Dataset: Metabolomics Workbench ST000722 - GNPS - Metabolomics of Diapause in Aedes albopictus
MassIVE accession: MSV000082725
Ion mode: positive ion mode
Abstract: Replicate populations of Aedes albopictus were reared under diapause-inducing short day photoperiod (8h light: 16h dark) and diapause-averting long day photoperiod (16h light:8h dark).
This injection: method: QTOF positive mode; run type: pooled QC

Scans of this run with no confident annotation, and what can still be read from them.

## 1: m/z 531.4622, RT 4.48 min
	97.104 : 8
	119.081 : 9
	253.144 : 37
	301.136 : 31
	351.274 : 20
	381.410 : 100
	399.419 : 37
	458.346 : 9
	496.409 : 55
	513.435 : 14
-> Mass differences fit C5H8O4 to 399.419. Ranked ion formulas (unconfirmed): C31H63O6+ 0.62. If right, neutral C31H62O6, [M+H]+. Assuming C31H63O6+: assigned ions: 399.419 C26H55O2+, 381.410 C26H53O+, 351.274 C18H39O6+.

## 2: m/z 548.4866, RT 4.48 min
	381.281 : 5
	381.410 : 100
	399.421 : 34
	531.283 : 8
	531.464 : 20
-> Ranked ion formulas (unconfirmed): C31H66NO6+ 0.66. If right, neutral C31H62O6, [M+NH4]+. Assuming C31H66NO6+: fragment formulas: 531.464 C31H63O6+, 399.421 C26H55O2+, 381.410 C26H53O+.

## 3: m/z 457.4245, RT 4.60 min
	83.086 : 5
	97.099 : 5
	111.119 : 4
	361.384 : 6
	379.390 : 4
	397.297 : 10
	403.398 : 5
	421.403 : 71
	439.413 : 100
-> Mass differences fit H2O to 439.413, 2 H2O to 421.403. Ranked ion formulas (unconfirmed): C28H57O4+ 0.96. If right, neutral C28H56O4, [M+H]+. Assuming C28H57O4+: peaks explained: 439.413 C28H55O3+, 421.403 C28H53O2+, 361.384 C26H49+, 83.086 C6H11+.

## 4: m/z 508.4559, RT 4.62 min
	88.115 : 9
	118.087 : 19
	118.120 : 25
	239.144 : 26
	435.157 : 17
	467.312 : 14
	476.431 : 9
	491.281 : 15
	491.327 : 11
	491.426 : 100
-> Ion formula probably C28H62NO6+. A better scan would help confirm this.

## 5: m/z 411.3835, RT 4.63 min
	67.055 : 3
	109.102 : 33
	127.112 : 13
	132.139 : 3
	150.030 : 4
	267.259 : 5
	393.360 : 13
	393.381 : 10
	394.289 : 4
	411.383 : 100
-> Ion formula probably C26H51O3+. A better scan would help confirm this.
Fragment ions: 109.102: C8H13+; 127.112: C8H15O+; 411.383: C26H51O3+ (precursor)

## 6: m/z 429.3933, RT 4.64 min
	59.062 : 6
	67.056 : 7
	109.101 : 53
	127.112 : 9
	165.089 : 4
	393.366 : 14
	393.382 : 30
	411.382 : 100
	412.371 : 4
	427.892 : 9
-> Mass differences fit H2O to 411.382. Ranked ion formulas (unconfirmed): C26H53O4+ 0.93. If right, neutral C26H52O4, [M+H]+. Assuming C26H53O4+: assigned ions: 411.382 C26H51O3+, 127.112 C8H15O+, 109.101 C8H13+.

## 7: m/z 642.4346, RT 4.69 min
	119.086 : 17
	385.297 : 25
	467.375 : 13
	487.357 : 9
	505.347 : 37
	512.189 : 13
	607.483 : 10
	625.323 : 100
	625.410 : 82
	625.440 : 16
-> Mass differences fit NH3 to 625.410. Small ions: 119.086 C9H11+.

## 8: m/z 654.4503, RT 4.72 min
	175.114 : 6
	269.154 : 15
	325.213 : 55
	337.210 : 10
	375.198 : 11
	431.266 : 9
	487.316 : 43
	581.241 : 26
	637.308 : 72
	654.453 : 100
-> Ion formula probably C43H60NO4+. A better scan would help confirm this.

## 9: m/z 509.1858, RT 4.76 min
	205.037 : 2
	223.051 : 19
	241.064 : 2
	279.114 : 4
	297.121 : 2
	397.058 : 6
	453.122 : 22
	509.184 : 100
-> Likely metal adduct ion.

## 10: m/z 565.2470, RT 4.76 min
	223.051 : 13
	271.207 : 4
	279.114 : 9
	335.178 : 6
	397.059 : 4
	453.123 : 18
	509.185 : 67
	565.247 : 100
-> Ion formula probably C29H43O7P2+.
Fragment ions: 223.051: C11H12O3P+; 271.207: C19H27O+; 279.114: C15H20O3P+; 397.059: C17H19O7P2+ (loss of C12H24); 453.123: C21H27O7P2+ (loss of C8H16); 509.185: C25H35O7P2+ (loss of C4H8); 565.247: C29H43O7P2+ (precursor)

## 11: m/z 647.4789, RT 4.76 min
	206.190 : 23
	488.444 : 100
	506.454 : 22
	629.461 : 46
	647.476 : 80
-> Tentatively the lipid PE-Cer 32:2;O3 (C34H67N2O7P, [M+H]+).
Fragment ions: 206.190: C14H24N+; 488.444: C32H58NO2+ (loss of C2H10NO5P); 506.454: C32H60NO3+ (loss of C2H8NO4P); 629.461: C34H66N2O6P+ (loss of H2O); 647.476: C34H68N2O7P+ (precursor)

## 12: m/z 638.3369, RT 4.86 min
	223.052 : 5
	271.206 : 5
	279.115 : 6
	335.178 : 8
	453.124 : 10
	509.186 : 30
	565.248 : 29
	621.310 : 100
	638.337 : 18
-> Ion formula probably C33H54NO7P2+.
Fragment ions: 223.052: C11H12O3P+; 271.206: C19H27O+; 453.124: C21H27O7P2+ (loss of C12H27N); 509.186: C25H35O7P2+ (loss of C8H19N); 565.248: C29H43O7P2+ (loss of C4H11N); 621.310: C33H51O7P2+ (loss of NH3); 638.337: C33H54NO7P2+ (precursor)
Candidates for C33H50O7P2 [M+NH4]+, with the chance of each: CC(C)(C)c1ccc(OP2OCC3(CO2)COP(=O)(Oc2ccc(C(C)(C)C)cc2C(C)(C)C)OC3)c(C(C)(C)C)c1, p=0.39; not listed, p=0.61

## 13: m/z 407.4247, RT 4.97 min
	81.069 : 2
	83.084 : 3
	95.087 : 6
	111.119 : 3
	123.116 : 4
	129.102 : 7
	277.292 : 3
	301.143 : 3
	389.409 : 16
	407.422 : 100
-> Small ions: 123.116 C9H15+.

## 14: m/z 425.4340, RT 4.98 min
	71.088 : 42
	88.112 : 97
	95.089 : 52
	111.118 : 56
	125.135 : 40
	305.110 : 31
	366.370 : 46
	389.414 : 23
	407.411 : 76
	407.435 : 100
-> Ion formula probably C28H57O2+. A better scan would help confirm this.

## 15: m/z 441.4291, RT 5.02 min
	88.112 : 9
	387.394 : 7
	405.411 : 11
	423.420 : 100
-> Ion C28H57O3+, likely [M+H]+ of C28H56O3; structure open.
Fragment ions: 405.411: C28H53O+ (loss of 2 H2O); 423.420: C28H55O2+ (loss of H2O)

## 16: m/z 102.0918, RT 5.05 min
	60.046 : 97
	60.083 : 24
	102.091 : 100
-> Ion formula probably C5H12NO+.

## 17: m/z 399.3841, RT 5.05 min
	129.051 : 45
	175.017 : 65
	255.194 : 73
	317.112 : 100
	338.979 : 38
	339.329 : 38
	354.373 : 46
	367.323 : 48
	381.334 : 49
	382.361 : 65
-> Ion formula probably C25H51O3+. A better scan would help confirm this.

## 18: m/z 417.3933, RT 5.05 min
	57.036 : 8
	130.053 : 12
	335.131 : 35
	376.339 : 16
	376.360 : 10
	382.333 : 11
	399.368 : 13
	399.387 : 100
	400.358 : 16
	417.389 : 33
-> Ion formula probably C25H53O4+. A better scan would help confirm this.

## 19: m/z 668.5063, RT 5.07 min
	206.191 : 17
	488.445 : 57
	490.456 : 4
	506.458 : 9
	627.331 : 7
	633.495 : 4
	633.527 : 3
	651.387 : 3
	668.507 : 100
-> Tentatively the lipid HexCer 32:3;O2 (C38H69NO8, [M+H]+). A better scan would help confirm this.
Fragment ions: 206.191: C14H24N+; 488.445: C32H58NO2+ (loss of C6H12O6); 506.458: C32H60NO3+ (loss of C6H10O5); 668.507: C38H70NO8+ (precursor)

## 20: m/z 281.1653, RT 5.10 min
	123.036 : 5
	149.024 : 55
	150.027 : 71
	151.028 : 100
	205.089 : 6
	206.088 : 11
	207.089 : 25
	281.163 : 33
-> Ion formula probably C16H23O4+. The selected precursor is its M+2 isotope peak.

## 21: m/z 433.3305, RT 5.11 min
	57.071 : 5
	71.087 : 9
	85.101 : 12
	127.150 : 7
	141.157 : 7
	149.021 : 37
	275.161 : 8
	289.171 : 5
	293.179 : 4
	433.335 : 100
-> Small ions: 85.101 C6H13+, 57.071 C4H9+.

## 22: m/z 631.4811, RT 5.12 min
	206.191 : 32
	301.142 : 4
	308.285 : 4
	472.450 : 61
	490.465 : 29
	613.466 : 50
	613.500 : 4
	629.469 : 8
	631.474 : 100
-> Ranked ion formulas (unconfirmed): C34H68N2O6P+ 0.35.

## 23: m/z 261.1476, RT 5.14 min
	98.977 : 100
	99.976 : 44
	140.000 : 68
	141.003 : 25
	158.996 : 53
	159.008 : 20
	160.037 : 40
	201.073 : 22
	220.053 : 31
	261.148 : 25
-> Ion formula probably C16H21O3+. Possibly formed in the source.

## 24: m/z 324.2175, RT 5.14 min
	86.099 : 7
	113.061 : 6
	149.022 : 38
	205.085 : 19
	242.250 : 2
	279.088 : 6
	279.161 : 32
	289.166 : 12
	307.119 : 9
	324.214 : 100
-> Ion formula probably C18H30NO4+. The call may need more than this one scan.

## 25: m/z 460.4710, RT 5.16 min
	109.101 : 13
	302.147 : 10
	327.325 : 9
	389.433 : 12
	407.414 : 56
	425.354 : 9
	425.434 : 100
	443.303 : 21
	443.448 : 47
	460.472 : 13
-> Ion formula probably C28H62NO3+. A better scan would help confirm this.
Fragment ions: 109.101: C8H13+; 425.434: C28H57O2+ (loss of H2O + NH3); 443.448: C28H59O3+ (loss of NH3); 460.472: C28H62NO3+ (precursor)
Candidates for C28H58O3 [M+NH4]+, with the chance of each: OCCCCCCCCCCCCCCCCCCCCCCCCCCC(O)CO (in silico), p=0.06; octacosane-1,3,27-triol, CC(O)CCCCCCCCCCCCCCCCCCCCCCCC(O)CCO, p=0.06; not listed, p=0.88

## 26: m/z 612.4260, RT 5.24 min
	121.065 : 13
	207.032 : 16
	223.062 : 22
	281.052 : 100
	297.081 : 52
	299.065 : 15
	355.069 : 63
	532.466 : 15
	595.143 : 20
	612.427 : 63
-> Mass differences fit SO3 to 532.466.

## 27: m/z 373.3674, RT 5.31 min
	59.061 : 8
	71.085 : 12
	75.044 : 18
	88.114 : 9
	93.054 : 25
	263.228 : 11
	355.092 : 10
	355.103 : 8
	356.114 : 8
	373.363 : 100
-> Small ions: 93.054 C3H9O3+, 75.044 C3H7O2+, 71.085 C5H11+, 59.061 C2H7N2+.

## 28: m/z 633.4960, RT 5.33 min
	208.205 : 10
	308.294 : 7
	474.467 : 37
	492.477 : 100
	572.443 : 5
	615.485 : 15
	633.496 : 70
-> Probably PE-Cer 32:1;O2, C34H69N2O6P, as [M+H]+.
Fragment ions: 208.205: C14H26N+; 308.294: C20H38NO+; 474.467: C32H60NO+ (loss of C2H10NO5P); 492.477: C32H62NO2+ (loss of C2H8NO4P); 572.443: C32H63NO5P+ (loss of C2H7NO); 615.485: C34H68N2O5P+ (loss of H2O); 633.496: C34H70N2O6P+ (precursor)

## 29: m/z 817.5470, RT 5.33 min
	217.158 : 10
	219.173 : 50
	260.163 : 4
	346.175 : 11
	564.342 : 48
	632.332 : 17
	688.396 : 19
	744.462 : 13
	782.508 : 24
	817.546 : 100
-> Ion C48H73N4O7+, likely [M+NH4]+ of C48H69N3O7; structure open. Likely class: Benzene and substituted derivatives.
Fragment ions: 217.158: C15H21O+; 219.173: C15H23O+; 346.175: C18H24N3O4+; 564.342: C33H46N3O5+; 632.332: C36H46N3O7+ (loss of C12H27N); 688.396: C40H54N3O7+ (loss of C8H19N); 744.462: C44H62N3O7+ (loss of C4H11N); 782.508: C48H68N3O6+ (loss of H2O + NH3); 817.546: C48H73N4O7+ (precursor)
Candidates for C48H69N3O7 [M+NH4]+, with the chance of each: CC(C)(C)c1cc(Cn2c(=O)n(Cc3cc(C(C)(C)C)c(O)c(C(C)(C)C)c3)c(=O)n(C(O)c3cc(C(C)(C)C)c(O)c(C(C)(C)C)c3)c2=O)cc(C(C)(C)C)c1O (in silico), p=0.12; CC(C)(C)c1cc(Cn2c(=O)n(Cc3cc(C(C)(C)C)c(O)c(C(C)(C)C)c3)c(=O)n(Cc3cc(C(C)(C)C)c(O)c(C(C)(C)CO)c3)c2=O)cc(C(C)(C)C)c1O (in silico), p=0.04; not listed, p=0.84

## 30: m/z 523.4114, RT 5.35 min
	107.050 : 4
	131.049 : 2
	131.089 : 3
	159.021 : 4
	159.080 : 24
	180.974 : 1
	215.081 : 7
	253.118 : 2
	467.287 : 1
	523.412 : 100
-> Ion formula probably C30H60KO4+. This ion alone may not settle the call.

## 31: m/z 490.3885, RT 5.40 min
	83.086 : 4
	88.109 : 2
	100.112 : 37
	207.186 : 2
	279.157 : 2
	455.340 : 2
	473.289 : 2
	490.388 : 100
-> Ion C30H52NO4+, likely [M+H]+ of C30H51NO4; structure open.
Fragment ions: 83.086: C6H11+; 100.112: C6H14N+; 279.157: C16H23O4+; 490.388: C30H52NO4+ (precursor)

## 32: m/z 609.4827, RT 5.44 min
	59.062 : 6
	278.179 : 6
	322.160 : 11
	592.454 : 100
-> Ion formula probably C35H65N2O6+. This ion alone may not settle the call.
Fragment ions: 592.454: C35H62NO6+ (loss of NH3)

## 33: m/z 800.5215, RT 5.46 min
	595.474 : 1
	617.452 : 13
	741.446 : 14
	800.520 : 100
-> Tentatively the lipid PC 36:6 (C44H76NO8P, [M+Na]+).
Fragment ions: 595.474: C39H63O4+; 741.446: C41H67NaO8P+ (loss of C3H9N); 800.520: C44H76NNaO8P+ (precursor)

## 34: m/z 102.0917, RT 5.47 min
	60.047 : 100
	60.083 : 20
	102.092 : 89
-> Ion formula probably C5H12NO+.
